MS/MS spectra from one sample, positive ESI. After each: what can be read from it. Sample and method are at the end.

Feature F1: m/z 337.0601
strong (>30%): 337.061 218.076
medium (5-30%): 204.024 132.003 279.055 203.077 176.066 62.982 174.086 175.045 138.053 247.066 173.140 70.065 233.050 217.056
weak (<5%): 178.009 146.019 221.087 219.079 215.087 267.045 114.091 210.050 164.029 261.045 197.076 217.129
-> Ranked ion formulas (unconfirmed): C13H13N4O5S+ 0.31. By mass alone: 70.065 C4H8N+. Elutes at 0.4 min.

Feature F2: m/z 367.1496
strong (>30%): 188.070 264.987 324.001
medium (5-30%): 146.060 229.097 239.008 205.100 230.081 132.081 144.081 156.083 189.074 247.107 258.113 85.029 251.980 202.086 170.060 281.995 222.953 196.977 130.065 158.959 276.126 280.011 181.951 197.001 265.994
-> [M+H]+ of C17H22N2O7; best candidate, uncertain: Tryptophan 2-C-mannoside, NC(Cc1c(C2OC(CO)C(O)C(O)C2O)[nH]c2ccccc12)C(=O)O. Elutes at 0.5 min.
Possible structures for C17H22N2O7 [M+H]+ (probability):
  0.54 Tryptophan 2-C-mannoside, NC(Cc1c(C2OC(CO)C(O)C(O)C2O)[nH]c2ccccc12)C(=O)O
  0.17 1-beta-D-Glucopyranosyl-L-tryptophan, NC(Cc1cn(C2OC(CO)C(O)C(O)C2O)c2ccccc12)C(=O)O
  0.29 not listed

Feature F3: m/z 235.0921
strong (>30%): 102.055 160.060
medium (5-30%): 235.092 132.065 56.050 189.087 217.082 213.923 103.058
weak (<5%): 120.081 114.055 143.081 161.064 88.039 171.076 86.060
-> Likely Ethylenediaminetriacetic acid, O=C(O)CNCCN(CC(=O)O)CC(=O)O (C8H14N2O6, [M+H]+). Class: Carboxylic acids and derivatives. Elutes at 0.5 min.
Possible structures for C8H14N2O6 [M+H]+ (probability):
  0.71 Ethylenediaminetriacetic acid, O=C(O)CNCCN(CC(=O)O)CC(=O)O
  0.29 not listed

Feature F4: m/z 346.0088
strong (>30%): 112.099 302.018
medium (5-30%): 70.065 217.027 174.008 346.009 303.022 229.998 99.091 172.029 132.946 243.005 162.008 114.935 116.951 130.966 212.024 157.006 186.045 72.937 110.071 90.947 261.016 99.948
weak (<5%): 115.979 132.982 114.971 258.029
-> Precursor loses CO2 to 302.018. By mass alone: 99.091 C5H11N2+, 70.065 C4H8N+. Elutes at 0.6 min.

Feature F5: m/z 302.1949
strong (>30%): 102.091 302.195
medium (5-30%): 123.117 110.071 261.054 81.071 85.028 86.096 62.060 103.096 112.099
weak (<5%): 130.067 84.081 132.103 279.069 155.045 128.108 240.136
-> [M+H]+ of C15H27NO5; best candidate, uncertain: CC1(C)CC(OC(=O)CCC(=O)O)CC(C)(C)N1CCO. Elutes at 0.7 min.
Possible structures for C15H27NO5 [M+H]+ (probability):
  0.62 CC1(C)CC(OC(=O)CCC(=O)O)CC(C)(C)N1CCO
  0.05 CC1(C)CC(O)CC(C)(C)N1CCOC(=O)CCC(=O)O
  0.04 CCON1C(C)(C)CC(OC(=O)CCC(=O)O)CC1(C)C
  0.03 CC(O)N1C(C)(C)CC(OC(=O)CCC(=O)O)CC1(C)C
  0.26 not listed

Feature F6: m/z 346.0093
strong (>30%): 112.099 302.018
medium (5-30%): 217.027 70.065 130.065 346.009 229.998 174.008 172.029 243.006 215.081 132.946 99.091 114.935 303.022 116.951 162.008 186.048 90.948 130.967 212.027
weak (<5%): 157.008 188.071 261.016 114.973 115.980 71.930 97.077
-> Precursor loses CO2 to 302.018. By mass alone: 130.065 C9H8N+, 99.091 C5H11N2+, 70.065 C4H8N+. Elutes at 0.8 min.

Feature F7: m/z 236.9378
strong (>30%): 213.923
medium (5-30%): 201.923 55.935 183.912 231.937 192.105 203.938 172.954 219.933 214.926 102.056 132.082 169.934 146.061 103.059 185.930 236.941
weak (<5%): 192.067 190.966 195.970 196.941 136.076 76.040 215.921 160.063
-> Reads as inorganic or metal-containing ion. Elutes at 0.8 min.

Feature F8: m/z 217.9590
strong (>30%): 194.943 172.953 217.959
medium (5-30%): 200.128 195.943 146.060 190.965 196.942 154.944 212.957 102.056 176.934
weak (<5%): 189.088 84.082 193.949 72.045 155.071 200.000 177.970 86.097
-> Reads as inorganic or metal-containing ion. Elutes at 0.8 min.

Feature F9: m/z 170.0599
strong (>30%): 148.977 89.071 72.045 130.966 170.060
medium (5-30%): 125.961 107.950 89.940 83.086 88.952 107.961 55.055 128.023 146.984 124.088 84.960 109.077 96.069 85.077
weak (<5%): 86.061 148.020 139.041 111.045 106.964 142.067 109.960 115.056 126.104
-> Ion formula probably C11H8NO+. Possibly formed in the source. Some main peaks are unassigned, so the spectrum may be mixed. Elutes at 0.8 min.

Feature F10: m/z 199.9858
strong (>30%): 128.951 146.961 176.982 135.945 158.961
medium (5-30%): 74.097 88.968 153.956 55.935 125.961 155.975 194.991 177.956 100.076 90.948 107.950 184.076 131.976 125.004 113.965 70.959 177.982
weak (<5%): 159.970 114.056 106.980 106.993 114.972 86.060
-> Reads as inorganic or metal-containing ion. Elutes at 0.8 min.

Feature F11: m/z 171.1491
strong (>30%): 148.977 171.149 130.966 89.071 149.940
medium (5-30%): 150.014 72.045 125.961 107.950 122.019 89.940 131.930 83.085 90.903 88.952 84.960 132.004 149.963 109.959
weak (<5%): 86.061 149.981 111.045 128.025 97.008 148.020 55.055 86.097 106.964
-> Ion formula probably C9H19N2O+. This scan alone may not settle the call. Some main peaks are unassigned, so the spectrum may be mixed. Elutes at 0.8 min.

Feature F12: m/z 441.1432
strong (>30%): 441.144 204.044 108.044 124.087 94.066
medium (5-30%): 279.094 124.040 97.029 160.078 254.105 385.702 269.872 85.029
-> Likely Cc1cc(C)nc(NS(=O)(=O)c2ccc(NC3OC(CO)C(O)C(O)C3O)cc2)n1 (C18H24N4O7S, [M+H]+). Class: Benzene and substituted derivatives. Elutes at 0.8 min.
Possible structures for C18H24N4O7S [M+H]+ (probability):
  0.71 Cc1cc(C)nc(NS(=O)(=O)c2ccc(NC3OC(CO)C(O)C(O)C3O)cc2)n1
  0.29 not listed

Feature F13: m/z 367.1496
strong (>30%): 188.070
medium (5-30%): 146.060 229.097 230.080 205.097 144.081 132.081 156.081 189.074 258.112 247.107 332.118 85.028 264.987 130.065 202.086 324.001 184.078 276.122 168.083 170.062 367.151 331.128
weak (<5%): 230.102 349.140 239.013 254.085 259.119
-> [M+H]+ of C17H22N2O7; best candidate, uncertain: Tryptophan 2-C-mannoside, NC(Cc1c(C2OC(CO)C(O)C(O)C2O)[nH]c2ccccc12)C(=O)O. Elutes at 0.8 min.
Possible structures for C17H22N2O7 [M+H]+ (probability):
  0.53 Tryptophan 2-C-mannoside, NC(Cc1c(C2OC(CO)C(O)C(O)C2O)[nH]c2ccccc12)C(=O)O
  0.17 1-beta-D-Glucopyranosyl-L-tryptophan, NC(Cc1cn(C2OC(CO)C(O)C(O)C2O)c2ccccc12)C(=O)O
  0.30 not listed

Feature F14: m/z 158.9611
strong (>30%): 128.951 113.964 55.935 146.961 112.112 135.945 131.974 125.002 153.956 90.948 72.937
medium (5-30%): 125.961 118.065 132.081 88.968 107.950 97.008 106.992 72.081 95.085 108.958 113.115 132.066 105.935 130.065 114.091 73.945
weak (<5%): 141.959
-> Reads as inorganic or metal-containing ion. Elutes at 0.8 min.

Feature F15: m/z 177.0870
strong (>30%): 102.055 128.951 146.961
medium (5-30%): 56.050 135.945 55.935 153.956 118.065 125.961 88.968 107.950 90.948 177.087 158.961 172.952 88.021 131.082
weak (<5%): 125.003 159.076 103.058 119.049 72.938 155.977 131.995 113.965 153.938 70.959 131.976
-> [M+H]+ of C6H12N2O4; best candidate, uncertain: Ethylenediaminediacetic acid, O=C(O)CNCCNCC(=O)O. Some main peaks are unassigned, so the spectrum may be mixed. Elutes at 0.9 min.

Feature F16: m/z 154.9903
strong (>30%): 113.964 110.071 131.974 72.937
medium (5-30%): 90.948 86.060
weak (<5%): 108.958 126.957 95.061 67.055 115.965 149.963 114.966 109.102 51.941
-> Reads as inorganic or metal-containing ion. Elutes at 0.9 min.

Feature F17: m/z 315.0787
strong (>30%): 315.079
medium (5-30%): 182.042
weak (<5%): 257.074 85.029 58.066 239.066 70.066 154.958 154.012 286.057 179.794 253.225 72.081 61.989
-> [M+Na]+ of C10H16N2O8; best candidate, uncertain: EDTA, O=C(O)CN(CCN(CC(=O)O)CC(=O)O)CC(=O)O. Class: Carboxylic acids and derivatives. Elutes at 0.9 min.
Possible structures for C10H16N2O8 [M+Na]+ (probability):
  0.54 EDTA, O=C(O)CN(CCN(CC(=O)O)CC(=O)O)CC(=O)O
  0.08 O=CC(O)N(CCN(CC(=O)O)CC(=O)O)CC(=O)O
  0.04 O=C(O)COCC(=O)NCCNC(=O)COCC(=O)O
  0.34 not listed

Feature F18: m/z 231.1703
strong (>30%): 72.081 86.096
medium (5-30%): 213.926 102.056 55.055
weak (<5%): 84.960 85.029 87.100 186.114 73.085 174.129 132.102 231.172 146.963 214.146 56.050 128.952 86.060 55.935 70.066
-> C11H23N2O3+; most likely C11H22N2O3 as [M+H]+. No structure assigned. Class: Carboxylic acids and derivatives. Elutes at 0.9 min.
Possible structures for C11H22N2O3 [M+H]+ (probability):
  0.13 Valylleucine, CC(C)CC(NC(=O)C(N)C(C)C)C(=O)O
  0.09 ValylIsoleucine, CCC(C)C(NC(=O)C(N)C(C)C)C(=O)O
  0.78 not listed

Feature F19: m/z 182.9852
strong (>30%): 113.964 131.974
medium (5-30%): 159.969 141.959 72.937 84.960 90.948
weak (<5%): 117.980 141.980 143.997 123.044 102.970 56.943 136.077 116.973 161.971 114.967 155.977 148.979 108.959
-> Reads as inorganic or metal-containing ion. Elutes at 0.9 min.

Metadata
Organism or sample type: Homo sapiens
Mass spectrometer: Q Exactive
Preparation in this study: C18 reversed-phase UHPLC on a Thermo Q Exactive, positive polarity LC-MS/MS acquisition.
Material: blood plasma
Method: C18 RP-UHPLC, positive mode, Q Exactive
Dataset: ONR HumanStudy
MassIVE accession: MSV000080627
